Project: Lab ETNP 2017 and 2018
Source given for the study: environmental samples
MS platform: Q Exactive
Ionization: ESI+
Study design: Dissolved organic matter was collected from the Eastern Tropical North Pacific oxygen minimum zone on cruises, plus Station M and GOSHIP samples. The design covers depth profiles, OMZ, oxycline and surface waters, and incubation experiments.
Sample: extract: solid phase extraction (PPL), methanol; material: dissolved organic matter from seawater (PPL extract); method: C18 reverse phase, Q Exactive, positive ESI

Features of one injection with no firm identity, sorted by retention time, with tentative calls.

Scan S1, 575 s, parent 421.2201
strong (>30%): 123.042 123.080 193.084 307.151 421.216
medium (5-30%): 81.070 93.070 95.085 97.065 99.044 107.085 109.065 109.101 111.080 113.060 119.086 121.101 123.117 133.101 135.080 137.058 137.096 139.075 207.100 237.110 333.240 359.255 403.248
Interpretation: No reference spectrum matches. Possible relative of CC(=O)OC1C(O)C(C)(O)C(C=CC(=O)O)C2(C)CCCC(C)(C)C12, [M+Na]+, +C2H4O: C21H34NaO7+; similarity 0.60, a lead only. Formula: undetermined. Low-mass fragments fit 139.075 C8H11O2+, 135.080 C9H11O+, 133.101 C10H13+, 123.117 C9H15+, 119.086 C9H11+, 113.060 C6H9O2+, 111.080 C7H11O+, 109.101 C8H13+, 109.065 C7H9O+, 107.085 C8H11+, 99.044 C5H7O2+, 97.065 C6H9O+, 95.085 C7H11+, 93.070 C7H9+, 81.070 C6H9+.

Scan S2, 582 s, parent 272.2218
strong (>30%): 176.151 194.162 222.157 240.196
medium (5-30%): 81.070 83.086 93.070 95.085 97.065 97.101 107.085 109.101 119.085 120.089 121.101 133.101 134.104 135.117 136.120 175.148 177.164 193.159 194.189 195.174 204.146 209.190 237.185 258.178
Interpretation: Tentative composition C15H30NO3+. Estimated probability 0.89.
Annotated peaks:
240.196 C14H26NO2+ (CH4O lost)
237.185 C15H25O2+ (H2O + NH3 lost)
209.190 C14H25O+ (CH5NO2 lost)
195.174 C13H23O+ (C2H7NO2 lost)
194.189 C13H24N+ (C2H6O3 lost)
193.159 C13H21O+ (C2H9NO2 lost)
177.164 C13H21+ (C2H9NO3 lost)
175.148 C13H19+ (C2H11NO3 lost)
135.117 C10H15+ (C5H15NO3 lost)
133.101 C10H13+ (C5H17NO3 lost)
119.085 C9H11+ (C6H19NO3 lost)
109.101 C8H13+ (C7H17NO3 lost)
107.085 C8H11+ (C7H19NO3 lost)
97.101 C7H13+ (C8H17NO3 lost)
97.065 C6H9O+ (C9H21NO2 lost)
95.085 C7H11+ (C8H19NO3 lost)
93.070 C7H9+ (C8H21NO3 lost)
83.086 C6H11+ (C9H19NO3 lost)
81.070 C6H9+ (C9H21NO3 lost)

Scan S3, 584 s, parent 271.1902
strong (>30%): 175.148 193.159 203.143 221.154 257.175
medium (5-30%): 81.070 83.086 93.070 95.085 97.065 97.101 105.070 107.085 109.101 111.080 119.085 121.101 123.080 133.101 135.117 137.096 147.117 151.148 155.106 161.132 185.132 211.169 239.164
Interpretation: Tentatively the lipid FA 14:2;O2 methyl ester (C15H26O4, [M+H]+). Estimated probability 0.54.
Annotated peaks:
257.175 C14H25O4+ (CH2 lost)
239.164 C14H23O3+ (CH4O lost)
221.154 C14H21O2+ (CH6O2 lost)
211.169 C13H23O2+ (C2H4O2 lost)
203.143 C14H19O+ (CH8O3 lost)
193.159 C13H21O+ (C2H6O3 lost)
185.132 C14H17+ (CH10O4 lost)
175.148 C13H19+ (C2H8O4 lost)
161.132 C12H17+ (C3H10O4 lost)
155.106 C9H15O2+ (C6H12O2 lost)
151.148 C11H19+ (C4H8O4 lost)
147.117 C11H15+ (C4H12O4 lost)
135.117 C10H15+ (C5H12O4 lost)
133.101 C10H13+ (C5H14O4 lost)
119.085 C9H11+ (C6H16O4 lost)
111.080 C7H11O+ (C8H16O3 lost)
109.101 C8H13+ (C7H14O4 lost)
107.085 C8H11+ (C7H16O4 lost)
105.070 C8H9+ (C7H18O4 lost)
97.101 C7H13+ (C8H14O4 lost)
97.065 C6H9O+ (C9H18O3 lost)
95.085 C7H11+ (C8H16O4 lost)
93.070 C7H9+ (C8H18O4 lost)
83.086 C6H11+ (C9H16O4 lost)
81.070 C6H9+ (C9H18O4 lost)

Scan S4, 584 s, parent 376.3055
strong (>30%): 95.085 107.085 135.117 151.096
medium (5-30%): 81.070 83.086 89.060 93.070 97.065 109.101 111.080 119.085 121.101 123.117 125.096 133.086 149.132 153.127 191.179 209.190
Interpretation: C20H42NO5+; most likely C20H38O5 as [M+NH4]+. No structure assigned. Estimated probability 0.89.
Annotated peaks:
191.179 C14H23+ (C6H19NO5 lost)
153.127 C10H17O+
151.096 C6H15O4+
149.132 C11H17+
135.117 C10H15+
125.096 C8H13O+
123.117 C9H15+
119.085 C9H11+
111.080 C7H11O+
109.101 C8H13+
107.085 C8H11+
97.065 C6H9O+
95.085 C7H11+
93.070 C7H9+
83.086 C6H11+
81.070 C6H9+

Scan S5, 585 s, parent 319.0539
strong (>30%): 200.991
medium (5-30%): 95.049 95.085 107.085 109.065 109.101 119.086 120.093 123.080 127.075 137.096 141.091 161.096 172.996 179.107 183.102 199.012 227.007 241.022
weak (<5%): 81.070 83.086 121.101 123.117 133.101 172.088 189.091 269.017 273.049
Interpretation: C13H20BrO4+; most likely C13H19BrO4 as [M+H]+. No structure assigned. Estimated probability 0.85.
Annotated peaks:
273.049 C12H18BrO2+ (CH2O2 lost)
269.017 C12H14BrO2+ (CH6O2 lost)
241.022 C11H14BrO+ (C2H6O3 lost)
227.007 C10H12BrO+ (C3H8O3 lost)
200.991 C8H10BrO+ (C5H10O3 lost)
199.012 C9H12Br+ (C4H8O4 lost)
189.091 C12H13O2+ (CH7BrO2 lost)
183.102 C10H15O3+ (C3H5BrO lost)
179.107 C11H15O2+ (C2H5BrO2 lost)
172.996 C7H10Br+ (C6H10O4 lost)
161.096 C11H13O+ (C2H7BrO3 lost)
141.091 C8H13O2+ (C5H7BrO2 lost)
133.101 C10H13+ (C3H7BrO4 lost)
127.075 C7H11O2+ (C6H9BrO2 lost)
123.117 C9H15+ (C4H5BrO4 lost)
119.086 C9H11+ (C4H9BrO4 lost)
109.101 C8H13+
109.065 C7H9O+
107.085 C8H11+
95.085 C7H11+
95.049 C6H7O+
83.086 C6H11+
81.070 C6H9+

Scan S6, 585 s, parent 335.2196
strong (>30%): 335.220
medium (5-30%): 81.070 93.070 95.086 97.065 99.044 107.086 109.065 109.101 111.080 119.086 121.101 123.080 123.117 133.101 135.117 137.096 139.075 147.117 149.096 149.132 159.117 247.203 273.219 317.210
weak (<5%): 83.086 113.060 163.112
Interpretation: C18H32NaO4+; most likely C18H32O4 as [M+Na]+. No structure assigned. A better scan would help confirm this. Estimated probability 0.85.
Annotated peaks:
335.220 C18H32NaO4+ (precursor)
273.219 C17H30NaO+ (CH2O3 lost)
247.203 C15H28NaO+ (C3H4O3 lost)
163.112 C11H15O+ (C7H17NaO3 lost)
159.117 C12H15+ (C6H17NaO4 lost)
149.132 C11H17+ (C7H15NaO4 lost)
149.096 C10H13O+ (C8H19NaO3 lost)
147.117 C11H15+ (C7H17NaO4 lost)
139.075 C8H11O2+ (C10H21NaO2 lost)
135.117 C10H15+
133.101 C10H13+
123.117 C9H15+
119.086 C9H11+
113.060 C6H9O2+
111.080 C7H11O+
109.101 C8H13+
109.065 C7H9O+
107.086 C8H11+
99.044 C5H7O2+
97.065 C6H9O+
95.086 C7H11+
93.070 C7H9+
83.086 C6H11+
81.070 C6H9+

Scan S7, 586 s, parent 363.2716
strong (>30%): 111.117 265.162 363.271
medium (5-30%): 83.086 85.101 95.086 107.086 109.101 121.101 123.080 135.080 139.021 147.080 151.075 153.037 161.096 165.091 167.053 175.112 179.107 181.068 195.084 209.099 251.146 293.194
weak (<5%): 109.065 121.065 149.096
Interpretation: Tentative composition C23H39OS+. Estimated probability 0.75.
Annotated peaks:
363.271 C23H39OS+ (precursor)
293.194 C18H29OS+ (C5H10 lost)
265.162 C16H25OS+ (C7H14 lost)
251.146 C15H23OS+ (C8H16 lost)
209.099 C12H17OS+ (C11H22 lost)
195.084 C11H15OS+ (C12H24 lost)
181.068 C10H13OS+ (C13H26 lost)
175.112 C12H15O+ (C11H24S lost)
167.053 C9H11OS+ (C14H28 lost)
161.096 C11H13O+
153.037 C8H9OS+
149.096 C10H13O+
147.080 C10H11O+
139.021 C7H7OS+
135.080 C9H11O+
121.065 C8H9O+
111.117 C8H15+
109.101 C8H13+
109.065 C7H9O+
107.086 C8H11+
95.086 C7H11+
85.101 C6H13+
83.086 C6H11+

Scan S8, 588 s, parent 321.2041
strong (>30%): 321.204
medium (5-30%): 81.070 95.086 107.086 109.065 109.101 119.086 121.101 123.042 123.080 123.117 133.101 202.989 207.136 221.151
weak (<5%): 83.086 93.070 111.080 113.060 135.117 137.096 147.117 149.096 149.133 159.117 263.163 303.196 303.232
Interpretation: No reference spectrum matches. Formula: undetermined. Low-mass fragments fit 149.133 C11H17+, 147.117 C11H15+, 135.117 C10H15+, 133.101 C10H13+, 123.117 C9H15+, 119.086 C9H11+, 113.060 C6H9O2+, 111.080 C7H11O+, 109.101 C8H13+, 109.065 C7H9O+, 107.086 C8H11+, 95.086 C7H11+, 93.070 C7H9+, 83.086 C6H11+, 81.070 C6H9+.
